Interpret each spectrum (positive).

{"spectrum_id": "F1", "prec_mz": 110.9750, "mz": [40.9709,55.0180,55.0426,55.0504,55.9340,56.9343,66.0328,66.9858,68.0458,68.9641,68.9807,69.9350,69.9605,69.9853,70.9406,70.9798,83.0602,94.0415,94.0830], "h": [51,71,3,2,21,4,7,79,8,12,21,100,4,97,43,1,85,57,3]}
Losses from the precursor: C2H2O to 68.9641, CO2 to 66.9858.

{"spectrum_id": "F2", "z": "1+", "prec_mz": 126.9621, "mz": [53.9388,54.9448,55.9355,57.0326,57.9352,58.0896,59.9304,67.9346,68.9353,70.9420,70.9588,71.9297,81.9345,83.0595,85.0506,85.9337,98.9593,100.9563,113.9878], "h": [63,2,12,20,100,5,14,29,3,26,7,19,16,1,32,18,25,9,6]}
Reads as inorganic or metal-containing ion. Estimated probability 0.80.

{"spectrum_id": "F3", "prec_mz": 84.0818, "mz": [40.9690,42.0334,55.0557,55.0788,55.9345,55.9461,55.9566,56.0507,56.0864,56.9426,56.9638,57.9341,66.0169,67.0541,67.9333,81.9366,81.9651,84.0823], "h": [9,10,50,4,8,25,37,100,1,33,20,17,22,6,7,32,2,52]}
Losses from the precursor: C2H4 to 56.0507. By mass alone: 67.0541 C5H7+, 42.0334 C2H4N+.

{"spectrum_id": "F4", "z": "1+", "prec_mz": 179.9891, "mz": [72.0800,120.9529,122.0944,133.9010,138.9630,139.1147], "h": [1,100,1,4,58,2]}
Reads as inorganic or metal-containing ion. Estimated probability 0.80.

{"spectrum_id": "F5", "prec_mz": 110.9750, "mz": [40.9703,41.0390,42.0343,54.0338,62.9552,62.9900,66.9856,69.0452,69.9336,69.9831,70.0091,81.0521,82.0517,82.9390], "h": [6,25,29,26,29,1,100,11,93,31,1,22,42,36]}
Losses from the precursor: CO2 to 66.9856.

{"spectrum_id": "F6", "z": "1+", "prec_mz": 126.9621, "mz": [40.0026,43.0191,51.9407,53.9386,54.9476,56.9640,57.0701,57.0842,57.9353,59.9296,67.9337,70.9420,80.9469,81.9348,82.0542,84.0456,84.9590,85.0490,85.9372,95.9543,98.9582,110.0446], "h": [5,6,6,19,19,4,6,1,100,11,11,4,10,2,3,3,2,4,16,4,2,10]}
Reads as inorganic or metal-containing ion. Estimated probability 0.80.

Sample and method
Organism: Homo sapiens
Mass spectrometer: 6545 Q-TOF LC/MS
Study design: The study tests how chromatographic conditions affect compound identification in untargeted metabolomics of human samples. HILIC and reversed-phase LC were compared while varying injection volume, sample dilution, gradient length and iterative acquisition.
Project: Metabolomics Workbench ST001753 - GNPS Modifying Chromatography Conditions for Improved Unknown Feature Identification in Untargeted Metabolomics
